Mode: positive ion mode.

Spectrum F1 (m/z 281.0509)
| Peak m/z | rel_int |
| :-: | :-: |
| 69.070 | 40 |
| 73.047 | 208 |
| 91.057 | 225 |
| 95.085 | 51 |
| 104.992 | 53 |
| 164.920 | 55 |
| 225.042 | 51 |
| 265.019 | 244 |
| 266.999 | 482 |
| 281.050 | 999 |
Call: Likely siloxane background ion. Confidence 0.95. Observed at 6.4 min.

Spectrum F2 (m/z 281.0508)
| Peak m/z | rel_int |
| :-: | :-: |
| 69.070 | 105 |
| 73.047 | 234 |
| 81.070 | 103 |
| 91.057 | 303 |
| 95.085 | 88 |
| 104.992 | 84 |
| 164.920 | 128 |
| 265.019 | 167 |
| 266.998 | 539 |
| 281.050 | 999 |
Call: Likely siloxane background ion. Confidence 0.95. Observed at 6.5 min.

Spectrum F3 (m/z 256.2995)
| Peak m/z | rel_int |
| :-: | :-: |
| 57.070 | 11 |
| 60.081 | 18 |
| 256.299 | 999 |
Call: [M]+ of C17H38N; probably Trimethyltetradecylammonium, CCCCCCCCCCCCCC[N+](C)(C)C or a near isomer. Likely class: Organonitrogen compounds. Confidence 0.82. Observed at 6.5 min.
Peak formulas, by exact mass: 256.299: precursor; 60.081: C3H10N+; 57.070: C4H9+
Possible structures for C17H38N [M]+ (probability): Trimethyltetradecylammonium, CCCCCCCCCCCCCC[N+](C)(C)C, p=0.82; other, p=0.18

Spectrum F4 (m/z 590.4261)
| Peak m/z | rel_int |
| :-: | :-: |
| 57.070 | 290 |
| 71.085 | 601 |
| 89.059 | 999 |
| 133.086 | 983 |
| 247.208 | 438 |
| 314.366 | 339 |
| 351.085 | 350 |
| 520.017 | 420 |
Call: [M+NH4]+ of C31H56O9; a weak lead is CCCCCCCCCc1ccc(OCCOCCOCCOCCOCCOCCOCCOCCO)cc1 or something close to it. Confidence 0.51. Observed at 6.4 min.
Peak formulas, by exact mass: 71.085: C5H11+; 57.070: C4H9+
Possible structures for C31H56O9 [M+NH4]+ (probability): CCCCCCCCCc1ccc(OCCOCCOCCOCCOCCOCCOCCOCCO)cc1, p=0.42; other, p=0.58

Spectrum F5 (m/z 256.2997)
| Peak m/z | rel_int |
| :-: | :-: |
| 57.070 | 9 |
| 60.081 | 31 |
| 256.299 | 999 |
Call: [M]+ of C17H38N; probably Trimethyltetradecylammonium, CCCCCCCCCCCCCC[N+](C)(C)C or a near isomer. Likely class: Organonitrogen compounds. Confidence 0.82. Observed at 6.4 min.
Peak formulas, by exact mass: 256.299: precursor; 60.081: C3H10N+; 57.070: C4H9+
Possible structures for C17H38N [M]+ (probability): Trimethyltetradecylammonium, CCCCCCCCCCCCCC[N+](C)(C)C, p=0.82; other, p=0.18

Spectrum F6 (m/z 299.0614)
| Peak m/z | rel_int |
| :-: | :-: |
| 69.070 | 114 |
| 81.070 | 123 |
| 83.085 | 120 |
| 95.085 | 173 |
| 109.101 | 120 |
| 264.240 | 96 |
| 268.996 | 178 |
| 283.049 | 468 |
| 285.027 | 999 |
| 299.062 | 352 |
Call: Low-mass fragments fit 95.085 C7H11+, 83.085 C6H11+, 81.070 C6H9+, 69.070 C5H9+. No confident formula. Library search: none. Observed at 6.5 min.

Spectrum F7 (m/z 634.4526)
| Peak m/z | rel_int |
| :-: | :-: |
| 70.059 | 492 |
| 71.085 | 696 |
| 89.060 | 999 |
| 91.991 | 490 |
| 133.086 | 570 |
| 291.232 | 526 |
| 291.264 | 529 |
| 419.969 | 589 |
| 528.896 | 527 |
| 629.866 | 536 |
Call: Tentatively Nonoxynol-9, CCCCCCCCCc1ccc(OCCOCCOCCOCCOCCOCCOCCOCCOCCO)cc1 (C33H60O10, [M+NH4]+). Some main peaks are unassigned, so the spectrum may be mixed. Observed at 6.4 min.

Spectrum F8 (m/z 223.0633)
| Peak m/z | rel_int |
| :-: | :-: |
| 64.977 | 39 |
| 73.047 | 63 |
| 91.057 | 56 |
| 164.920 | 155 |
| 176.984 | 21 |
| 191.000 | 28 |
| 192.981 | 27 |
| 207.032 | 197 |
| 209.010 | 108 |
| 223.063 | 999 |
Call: Likely siloxane background ion. Confidence 0.95. Observed at 6.5 min.

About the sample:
Sample origin: Homo sapiens
Instrument: Thermo Q Exactive Orbitrap
Preparation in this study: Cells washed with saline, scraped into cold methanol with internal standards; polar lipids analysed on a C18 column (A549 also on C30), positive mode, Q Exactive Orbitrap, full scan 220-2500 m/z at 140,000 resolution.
Strain: A549
Genotype: wild type
Treatment: 13C3 serine tracer
Material: lung cancer cells
Method: reversed phase C18, positive mode
Time: 24 hours
Title: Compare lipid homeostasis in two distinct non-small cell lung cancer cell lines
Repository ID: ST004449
